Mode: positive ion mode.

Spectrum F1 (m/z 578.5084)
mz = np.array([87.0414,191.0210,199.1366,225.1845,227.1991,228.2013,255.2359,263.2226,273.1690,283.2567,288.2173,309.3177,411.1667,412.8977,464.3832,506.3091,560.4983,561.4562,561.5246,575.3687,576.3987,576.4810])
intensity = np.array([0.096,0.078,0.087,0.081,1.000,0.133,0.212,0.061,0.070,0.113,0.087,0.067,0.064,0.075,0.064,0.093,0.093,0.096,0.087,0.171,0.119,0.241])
annotation = ["","","","C14H25O2+","C14H27O2+","","","C14H31O4+","","","C15H30NO4+","","","","","","C34H67NNaO3+ (loss of H2O)","","","","",""]
Best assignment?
A weak lead: Cer 34:0;O3, C34H69NO4, [M+Na]+. This ion alone may not settle the call. Retention 9.3 min.

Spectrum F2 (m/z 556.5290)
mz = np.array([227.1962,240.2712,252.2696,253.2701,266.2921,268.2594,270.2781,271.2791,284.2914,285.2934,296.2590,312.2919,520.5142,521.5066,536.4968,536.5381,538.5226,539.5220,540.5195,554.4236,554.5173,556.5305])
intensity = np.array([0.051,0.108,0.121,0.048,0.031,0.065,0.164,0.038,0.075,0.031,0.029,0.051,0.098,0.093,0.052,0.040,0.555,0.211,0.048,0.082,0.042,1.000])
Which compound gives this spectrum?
The ion is C34H70NO4+. This scan alone may not settle the call. Retention 9.3 min.

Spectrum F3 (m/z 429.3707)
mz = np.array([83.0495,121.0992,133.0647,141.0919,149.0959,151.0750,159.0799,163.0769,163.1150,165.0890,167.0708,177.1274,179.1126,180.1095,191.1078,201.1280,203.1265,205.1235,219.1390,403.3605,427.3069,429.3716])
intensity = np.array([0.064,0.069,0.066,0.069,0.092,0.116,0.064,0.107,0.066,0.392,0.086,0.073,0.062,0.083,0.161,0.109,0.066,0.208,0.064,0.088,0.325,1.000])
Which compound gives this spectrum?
The ion is C29H49O2+. This scan alone may not settle the call. Retention 9.3 min.

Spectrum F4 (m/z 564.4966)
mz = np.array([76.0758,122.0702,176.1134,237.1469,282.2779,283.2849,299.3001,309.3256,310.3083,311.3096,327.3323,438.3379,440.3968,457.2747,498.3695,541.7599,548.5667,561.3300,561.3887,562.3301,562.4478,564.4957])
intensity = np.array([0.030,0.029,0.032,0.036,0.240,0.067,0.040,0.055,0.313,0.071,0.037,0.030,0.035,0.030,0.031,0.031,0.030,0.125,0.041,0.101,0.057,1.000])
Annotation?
The ion is C33H67NNaO4+. This ion alone may not settle the call. Retention 9.4 min.

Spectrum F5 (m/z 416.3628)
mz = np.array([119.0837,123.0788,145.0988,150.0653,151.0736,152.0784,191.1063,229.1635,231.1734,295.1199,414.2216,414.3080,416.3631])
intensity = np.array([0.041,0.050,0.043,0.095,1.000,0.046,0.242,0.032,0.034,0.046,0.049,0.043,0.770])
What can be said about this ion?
Ranked ion formulas (unconfirmed): C26H46N3O+, score 0.09. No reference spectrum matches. Retention 9.4 min.

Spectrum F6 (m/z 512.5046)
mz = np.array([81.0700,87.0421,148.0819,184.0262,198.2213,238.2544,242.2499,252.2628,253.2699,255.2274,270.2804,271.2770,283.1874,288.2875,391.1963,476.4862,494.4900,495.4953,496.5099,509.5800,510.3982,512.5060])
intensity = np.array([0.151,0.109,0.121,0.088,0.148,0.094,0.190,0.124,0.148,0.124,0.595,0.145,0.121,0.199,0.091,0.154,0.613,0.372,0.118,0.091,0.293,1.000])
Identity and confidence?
The ion is C32H66NO3+. This scan alone may not settle the call. Retention 9.4 min.

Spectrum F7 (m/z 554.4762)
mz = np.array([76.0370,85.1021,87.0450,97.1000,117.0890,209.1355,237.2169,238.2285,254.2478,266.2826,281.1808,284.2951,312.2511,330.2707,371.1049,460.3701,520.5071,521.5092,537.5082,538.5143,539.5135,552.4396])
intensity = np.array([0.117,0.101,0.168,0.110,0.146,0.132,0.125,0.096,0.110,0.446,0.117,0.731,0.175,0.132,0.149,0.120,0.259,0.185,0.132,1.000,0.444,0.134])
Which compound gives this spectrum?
Ion formula probably C33H64NO5+. This scan alone may not settle the call. Much of the strong signal is not assigned to this ion. Retention 9.5 min.

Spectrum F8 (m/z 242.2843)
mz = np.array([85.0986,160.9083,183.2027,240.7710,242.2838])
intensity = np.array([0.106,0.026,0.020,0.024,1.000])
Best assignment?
The ion is C16H36N+. Retention 9.6 min.

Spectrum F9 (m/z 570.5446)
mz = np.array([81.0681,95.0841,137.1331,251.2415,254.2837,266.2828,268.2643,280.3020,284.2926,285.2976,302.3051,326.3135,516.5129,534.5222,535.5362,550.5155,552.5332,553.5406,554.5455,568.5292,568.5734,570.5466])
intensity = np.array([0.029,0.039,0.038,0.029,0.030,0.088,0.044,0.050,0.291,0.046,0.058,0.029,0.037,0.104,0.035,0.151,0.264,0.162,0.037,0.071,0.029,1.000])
annotation = ["","","C10H17+","","C17H36N+","C18H36N+","C17H34NO+","","C18H38NO+","","C18H40NO2+","","C35H66NO+ (loss of 3 H2O)","C35H68NO2+ (loss of 2 H2O)","","","C35H70NO3+ (loss of H2O)","","","","","C35H72NO4+ (precursor)"]
Which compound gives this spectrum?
Ion C35H72NO4+, likely [M+H]+ of C35H71NO4; structure open. Retention 9.6 min.

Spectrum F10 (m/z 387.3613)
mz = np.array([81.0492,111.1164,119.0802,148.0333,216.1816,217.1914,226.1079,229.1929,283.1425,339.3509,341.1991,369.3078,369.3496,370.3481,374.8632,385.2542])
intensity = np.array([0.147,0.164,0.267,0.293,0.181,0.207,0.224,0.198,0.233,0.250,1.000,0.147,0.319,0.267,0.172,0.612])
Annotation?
Ion formula probably C27H47O+. Retention 9.6 min.

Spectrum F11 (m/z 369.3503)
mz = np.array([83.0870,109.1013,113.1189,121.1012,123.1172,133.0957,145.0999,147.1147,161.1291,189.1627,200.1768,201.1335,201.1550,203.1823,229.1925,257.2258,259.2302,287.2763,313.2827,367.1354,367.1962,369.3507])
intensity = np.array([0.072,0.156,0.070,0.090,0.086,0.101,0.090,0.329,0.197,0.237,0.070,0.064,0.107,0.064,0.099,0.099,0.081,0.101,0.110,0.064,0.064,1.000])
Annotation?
Ion formula probably C27H45+. Retention 9.6 min.

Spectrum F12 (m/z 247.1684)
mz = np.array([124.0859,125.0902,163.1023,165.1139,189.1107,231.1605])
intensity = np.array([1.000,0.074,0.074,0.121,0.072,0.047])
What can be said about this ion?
Ion formula probably C16H23O2+. This scan alone may not settle the call. Much of the strong signal is not assigned to this ion. Retention 9.6 min.

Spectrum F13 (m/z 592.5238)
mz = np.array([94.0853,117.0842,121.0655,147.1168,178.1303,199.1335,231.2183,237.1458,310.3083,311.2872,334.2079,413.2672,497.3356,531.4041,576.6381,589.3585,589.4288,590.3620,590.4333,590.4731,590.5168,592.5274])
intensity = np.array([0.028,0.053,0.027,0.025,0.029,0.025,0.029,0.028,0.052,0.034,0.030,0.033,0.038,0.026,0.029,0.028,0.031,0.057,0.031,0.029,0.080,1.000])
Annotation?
Ion formula probably C35H71NNaO4+. This ion alone may not settle the call. Retention 9.7 min.

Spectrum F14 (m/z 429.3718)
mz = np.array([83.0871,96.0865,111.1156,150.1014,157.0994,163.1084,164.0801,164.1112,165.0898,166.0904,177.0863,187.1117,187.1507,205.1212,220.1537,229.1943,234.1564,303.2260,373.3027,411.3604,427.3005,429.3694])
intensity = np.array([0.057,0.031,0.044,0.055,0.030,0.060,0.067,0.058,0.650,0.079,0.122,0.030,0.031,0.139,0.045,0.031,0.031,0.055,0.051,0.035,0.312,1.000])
annotation = ["","","C8H15+","","","","","","C10H13O2+","","","C13H15O+","","C13H17O2+","","C17H25+","","","","C29H47O+ (loss of H2O)","","C29H49O2+ (precursor)"]
Best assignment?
The ion is C29H49O2+. This scan alone may not settle the call. Retention 9.7 min.

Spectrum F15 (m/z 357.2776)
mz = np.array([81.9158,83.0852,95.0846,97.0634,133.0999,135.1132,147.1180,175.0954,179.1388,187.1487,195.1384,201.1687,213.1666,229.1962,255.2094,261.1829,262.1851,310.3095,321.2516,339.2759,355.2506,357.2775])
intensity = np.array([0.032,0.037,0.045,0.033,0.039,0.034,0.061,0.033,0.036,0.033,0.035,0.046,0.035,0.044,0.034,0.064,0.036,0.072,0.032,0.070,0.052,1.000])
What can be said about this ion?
Ion formula probably C24H37O2+. Retention 9.7 min.

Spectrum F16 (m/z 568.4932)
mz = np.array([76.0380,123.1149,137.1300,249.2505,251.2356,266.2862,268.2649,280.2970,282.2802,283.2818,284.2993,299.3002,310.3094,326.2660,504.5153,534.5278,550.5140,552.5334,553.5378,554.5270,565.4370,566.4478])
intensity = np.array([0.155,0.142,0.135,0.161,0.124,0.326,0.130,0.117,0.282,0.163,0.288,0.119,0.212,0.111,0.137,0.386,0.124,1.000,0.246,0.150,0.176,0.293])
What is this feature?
Ion formula probably C34H66NO5+. Much of the strong signal is not assigned to this ion. Retention 9.7 min.

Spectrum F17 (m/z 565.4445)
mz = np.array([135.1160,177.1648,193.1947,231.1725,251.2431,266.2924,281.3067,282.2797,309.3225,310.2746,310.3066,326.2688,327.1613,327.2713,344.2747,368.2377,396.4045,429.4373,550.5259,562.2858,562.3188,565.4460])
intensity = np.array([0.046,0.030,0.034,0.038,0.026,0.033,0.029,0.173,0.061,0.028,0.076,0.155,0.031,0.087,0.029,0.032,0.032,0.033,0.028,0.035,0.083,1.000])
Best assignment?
Ion formula probably C32H62NaO6+. This ion alone may not settle the call. Retention 9.7 min.

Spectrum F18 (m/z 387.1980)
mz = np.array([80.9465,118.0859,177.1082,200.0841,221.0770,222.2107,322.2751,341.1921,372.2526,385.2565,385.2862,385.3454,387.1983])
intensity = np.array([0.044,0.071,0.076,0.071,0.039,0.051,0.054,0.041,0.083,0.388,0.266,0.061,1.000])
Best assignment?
Losses from the precursor: CH2O2 to 341.1921. Low-mass fragments fit 118.0859 C5H12NO2+. No formula scored well. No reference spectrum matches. Retention 9.8 min.

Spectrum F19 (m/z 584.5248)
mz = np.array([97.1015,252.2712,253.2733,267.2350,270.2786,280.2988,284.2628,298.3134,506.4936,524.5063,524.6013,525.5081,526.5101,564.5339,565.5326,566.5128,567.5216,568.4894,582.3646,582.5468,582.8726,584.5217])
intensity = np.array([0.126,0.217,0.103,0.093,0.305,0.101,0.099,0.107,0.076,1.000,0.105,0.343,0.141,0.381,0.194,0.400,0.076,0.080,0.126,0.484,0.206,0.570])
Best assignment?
Ion formula probably C35H70NO5+. Retention 9.8 min.

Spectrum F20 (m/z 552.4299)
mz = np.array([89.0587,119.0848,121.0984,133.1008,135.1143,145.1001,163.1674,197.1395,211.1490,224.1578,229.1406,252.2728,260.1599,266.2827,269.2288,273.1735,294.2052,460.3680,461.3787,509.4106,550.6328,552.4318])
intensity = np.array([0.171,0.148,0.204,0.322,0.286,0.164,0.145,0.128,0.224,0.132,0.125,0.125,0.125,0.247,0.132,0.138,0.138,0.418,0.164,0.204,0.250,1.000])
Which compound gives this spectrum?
Low-mass fragments fit 145.1001 C11H13+, 133.1008 C10H13+, 119.0848 C9H11+, 89.0587 C4H9O2+. No formula scored well. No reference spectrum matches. Retention 9.8 min.

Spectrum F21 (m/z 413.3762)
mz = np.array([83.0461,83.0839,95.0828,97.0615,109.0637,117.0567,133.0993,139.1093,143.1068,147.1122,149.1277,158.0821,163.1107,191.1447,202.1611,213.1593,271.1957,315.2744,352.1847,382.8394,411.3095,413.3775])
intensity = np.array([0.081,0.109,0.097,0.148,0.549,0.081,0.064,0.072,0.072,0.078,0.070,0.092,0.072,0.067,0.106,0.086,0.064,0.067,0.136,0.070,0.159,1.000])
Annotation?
The ion is C29H49O+. This scan alone may not settle the call. Retention 9.9 min.

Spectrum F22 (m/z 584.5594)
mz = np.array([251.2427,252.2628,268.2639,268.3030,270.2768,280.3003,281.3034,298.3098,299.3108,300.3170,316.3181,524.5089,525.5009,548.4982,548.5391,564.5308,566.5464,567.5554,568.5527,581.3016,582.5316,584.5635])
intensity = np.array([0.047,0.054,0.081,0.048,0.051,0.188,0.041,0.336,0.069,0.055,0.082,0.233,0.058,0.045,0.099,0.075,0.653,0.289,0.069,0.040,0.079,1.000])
annotation = ["","","C17H34NO+","","C17H36NO+","C19H38N+","","C19H40NO+","","","","","","","C36H70NO2+ (loss of 2 H2O)","","C36H72NO3+ (loss of H2O)","","","","","C36H74NO4+ (precursor)"]
Best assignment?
Likely the lipid Cer 36:0;O3 (C36H73NO4, [M+H]+). Retention 9.9 min.

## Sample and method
Species: Homo sapiens
Mass spectrometer: maXis
Study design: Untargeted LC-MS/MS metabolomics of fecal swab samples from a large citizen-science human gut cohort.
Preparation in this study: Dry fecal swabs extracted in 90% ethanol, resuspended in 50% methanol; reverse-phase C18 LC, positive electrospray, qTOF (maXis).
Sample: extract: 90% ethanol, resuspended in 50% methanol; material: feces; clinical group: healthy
Dataset: AmericanGut3K dataset
MassIVE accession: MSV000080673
